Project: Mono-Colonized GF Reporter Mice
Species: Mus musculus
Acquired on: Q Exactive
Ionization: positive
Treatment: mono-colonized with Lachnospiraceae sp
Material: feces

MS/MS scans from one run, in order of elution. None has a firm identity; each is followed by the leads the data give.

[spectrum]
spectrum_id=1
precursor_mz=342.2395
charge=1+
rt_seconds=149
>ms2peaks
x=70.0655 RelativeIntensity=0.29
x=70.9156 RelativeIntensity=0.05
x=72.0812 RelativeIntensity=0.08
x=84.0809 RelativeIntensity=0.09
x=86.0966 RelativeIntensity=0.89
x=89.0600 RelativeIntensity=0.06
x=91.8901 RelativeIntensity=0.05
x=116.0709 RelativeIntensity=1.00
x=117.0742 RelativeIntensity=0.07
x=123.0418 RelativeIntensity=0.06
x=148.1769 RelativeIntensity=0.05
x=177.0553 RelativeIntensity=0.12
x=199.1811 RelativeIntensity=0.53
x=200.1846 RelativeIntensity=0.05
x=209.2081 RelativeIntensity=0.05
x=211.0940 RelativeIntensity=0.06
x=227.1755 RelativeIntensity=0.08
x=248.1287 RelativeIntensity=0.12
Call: Tentatively Ile-Ile-Pro, CCC(C)C(N)C(=O)NC(C(=O)N1CCCC1C(=O)O)C(C)CC or a related isomer (C17H31N3O4, [M+H]+). Confidence 0.52.
Structure candidates for C17H31N3O4 [M+H]+, most likely first: Ile-Ile-Pro, CCC(C)C(N)C(=O)NC(C(=O)N1CCCC1C(=O)O)C(C)CC (0.25); Ile-Leu-Pro, CCC(C)C(N)C(=O)NC(CC(C)C)C(=O)N1CCCC1C(=O)O (0.08); Leu-Ile-Pro, CCC(C)C(NC(=O)C(N)CC(C)C)C(=O)N1CCCC1C(=O)O (0.05); Leu-Leu-Pro, CC(C)CC(N)C(=O)NC(CC(C)C)C(=O)N1CCCC1C(=O)O (0.05); not listed (0.57)
Peaks: 70.0655 = C4H8N+; 72.0812 = C4H10N+; 84.0809 = C5H10N+; 86.0966 = C5H12N+; 116.0709 = C5H10NO2+; 177.0553 = C10H9O3+; 199.1811 = C11H23N2O+; 227.1755 = C12H23N2O2+

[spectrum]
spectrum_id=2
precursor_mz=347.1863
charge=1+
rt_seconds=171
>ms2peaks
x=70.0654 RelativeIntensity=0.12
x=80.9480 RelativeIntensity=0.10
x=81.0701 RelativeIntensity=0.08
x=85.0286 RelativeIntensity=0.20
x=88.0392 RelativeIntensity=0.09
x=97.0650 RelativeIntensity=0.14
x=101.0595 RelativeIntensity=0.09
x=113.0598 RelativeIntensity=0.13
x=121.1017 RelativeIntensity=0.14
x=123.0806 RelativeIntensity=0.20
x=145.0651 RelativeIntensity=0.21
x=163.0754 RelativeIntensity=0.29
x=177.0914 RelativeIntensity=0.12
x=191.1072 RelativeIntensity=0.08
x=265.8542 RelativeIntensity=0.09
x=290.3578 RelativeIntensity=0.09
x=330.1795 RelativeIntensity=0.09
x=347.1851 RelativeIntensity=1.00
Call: Small ions: 123.0806 C8H11O+, 121.1017 C9H13+, 113.0598 C6H9O2+, 97.0650 C6H9O+, 88.0392 C3H6NO2+, 85.0286 C4H5O2+, 81.0701 C6H9+, 70.0654 C4H8N+.

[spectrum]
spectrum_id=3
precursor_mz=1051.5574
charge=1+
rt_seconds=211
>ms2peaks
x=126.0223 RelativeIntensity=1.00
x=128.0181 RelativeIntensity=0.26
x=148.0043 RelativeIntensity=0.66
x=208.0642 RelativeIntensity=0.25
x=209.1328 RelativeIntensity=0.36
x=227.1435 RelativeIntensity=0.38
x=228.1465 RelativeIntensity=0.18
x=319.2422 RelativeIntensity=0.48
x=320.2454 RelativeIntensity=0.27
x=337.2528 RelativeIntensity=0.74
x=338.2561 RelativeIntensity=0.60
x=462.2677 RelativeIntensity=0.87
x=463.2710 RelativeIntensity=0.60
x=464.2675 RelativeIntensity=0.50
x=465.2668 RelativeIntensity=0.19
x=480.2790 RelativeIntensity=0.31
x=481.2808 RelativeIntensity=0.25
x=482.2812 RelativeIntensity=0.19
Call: Not annotated.

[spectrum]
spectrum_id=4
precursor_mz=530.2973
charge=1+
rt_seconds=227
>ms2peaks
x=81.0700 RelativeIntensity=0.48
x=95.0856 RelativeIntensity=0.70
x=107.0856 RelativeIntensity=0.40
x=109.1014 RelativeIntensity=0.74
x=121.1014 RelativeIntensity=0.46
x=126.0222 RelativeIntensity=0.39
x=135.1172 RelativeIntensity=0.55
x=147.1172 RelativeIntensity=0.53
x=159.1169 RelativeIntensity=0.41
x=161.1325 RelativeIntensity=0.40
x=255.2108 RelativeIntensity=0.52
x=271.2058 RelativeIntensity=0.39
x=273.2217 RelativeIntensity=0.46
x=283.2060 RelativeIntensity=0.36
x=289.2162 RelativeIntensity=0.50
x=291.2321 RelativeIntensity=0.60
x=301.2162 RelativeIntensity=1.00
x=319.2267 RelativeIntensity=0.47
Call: Formula candidates: C26H44NO10+, score 0.70; C27H48NO5S2+, score 0.24. Under C26H44NO10+: assigned ions: 319.2267 C20H31O3+, 301.2162 C20H29O2+, 291.2321 C19H31O2+, 289.2162 C19H29O2+, 283.2060 C20H27O+, 273.2217 C19H29O+, 271.2058 C19H27O+, 255.2108 C19H27+, 161.1325 C12H17+, 159.1169 C12H15+, 147.1172 C11H15+, 135.1172 C10H15+, 121.1014 C9H13+, 109.1014 C8H13+, 107.0856 C8H11+, 95.0856 C7H11+, 81.0700 C6H9+.

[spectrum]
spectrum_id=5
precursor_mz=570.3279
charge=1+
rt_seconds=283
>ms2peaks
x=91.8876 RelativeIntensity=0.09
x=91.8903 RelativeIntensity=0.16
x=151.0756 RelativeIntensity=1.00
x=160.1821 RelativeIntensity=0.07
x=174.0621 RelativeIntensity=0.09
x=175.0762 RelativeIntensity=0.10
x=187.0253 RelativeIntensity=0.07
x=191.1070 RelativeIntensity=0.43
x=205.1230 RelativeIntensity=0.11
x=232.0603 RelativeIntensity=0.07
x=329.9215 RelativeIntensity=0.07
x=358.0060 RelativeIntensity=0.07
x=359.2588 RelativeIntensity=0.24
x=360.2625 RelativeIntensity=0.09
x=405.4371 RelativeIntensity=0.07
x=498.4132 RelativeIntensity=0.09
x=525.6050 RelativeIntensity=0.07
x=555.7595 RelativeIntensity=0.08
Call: Ion C29H48NO10+, likely [M+NH4]+ of C29H44O10; structure open. This scan alone may not settle the call. Confidence 0.90.
Peaks: 151.0756 = C9H11O2+; 175.0762 = C11H11O2+; 191.1070 = C12H15O2+; 205.1230 = C13H17O2+; 232.0603 = C12H10NO4+; 359.2588 = C23H35O3+

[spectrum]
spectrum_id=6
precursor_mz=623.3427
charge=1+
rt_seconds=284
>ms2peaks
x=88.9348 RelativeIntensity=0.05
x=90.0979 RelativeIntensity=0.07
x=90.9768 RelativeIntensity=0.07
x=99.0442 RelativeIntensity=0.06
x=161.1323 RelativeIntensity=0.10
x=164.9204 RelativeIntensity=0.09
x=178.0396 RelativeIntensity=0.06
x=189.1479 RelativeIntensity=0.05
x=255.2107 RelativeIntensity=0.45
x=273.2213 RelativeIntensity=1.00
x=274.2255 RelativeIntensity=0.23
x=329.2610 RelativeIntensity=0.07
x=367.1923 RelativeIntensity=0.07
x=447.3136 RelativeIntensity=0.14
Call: Ion formula probably C33H51O11+. Confidence 0.77.
Peaks: 99.0442 = C5H7O2+; 161.1323 = C12H17+; 189.1479 = C10H21O3+; 255.2107 = C19H27+; 273.2213 = C19H29O+
